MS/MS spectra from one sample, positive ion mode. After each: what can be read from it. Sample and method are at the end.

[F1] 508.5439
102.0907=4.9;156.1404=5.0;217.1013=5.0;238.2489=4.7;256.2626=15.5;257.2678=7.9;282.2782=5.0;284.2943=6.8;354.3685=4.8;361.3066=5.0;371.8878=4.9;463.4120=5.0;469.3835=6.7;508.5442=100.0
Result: Formula candidates: C34H70NO+, score 0.31. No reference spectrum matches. Retention 865 s.

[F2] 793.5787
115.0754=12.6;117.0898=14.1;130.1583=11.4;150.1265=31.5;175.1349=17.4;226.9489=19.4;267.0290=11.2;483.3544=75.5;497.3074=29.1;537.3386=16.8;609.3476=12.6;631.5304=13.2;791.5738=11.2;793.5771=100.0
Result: Best ion formula, uncertain: C46H82O8P+. This ion alone may not settle the call. Retention 842 s.
Assigned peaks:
  115.0754 C6H11O2+
  117.0898 C6H13O2+
  483.3544 C28H52O4P+
  609.3476 C33H54O8P+ loss of C13H28
  793.5771 precursor

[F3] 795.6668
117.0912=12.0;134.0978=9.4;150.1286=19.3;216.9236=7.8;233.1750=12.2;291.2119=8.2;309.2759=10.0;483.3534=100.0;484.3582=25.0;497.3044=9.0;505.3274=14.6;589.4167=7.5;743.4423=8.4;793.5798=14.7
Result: Fragments with one fitting formula: 150.1286 C10H16N+. No confident formula. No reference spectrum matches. Retention 836 s.

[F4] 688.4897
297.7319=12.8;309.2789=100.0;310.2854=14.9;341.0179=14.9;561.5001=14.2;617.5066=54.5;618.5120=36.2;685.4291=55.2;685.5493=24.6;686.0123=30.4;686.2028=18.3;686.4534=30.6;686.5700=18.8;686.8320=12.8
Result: No confident formula. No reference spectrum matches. Retention 834 s.

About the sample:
Source given for the study: mixed oral bacterial isolates
MS platform: maXis
Preparation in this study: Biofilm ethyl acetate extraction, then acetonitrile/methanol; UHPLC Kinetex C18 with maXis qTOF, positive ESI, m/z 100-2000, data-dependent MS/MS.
Material: biofilm extract
Study: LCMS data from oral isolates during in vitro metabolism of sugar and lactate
Tags: oral bacteria
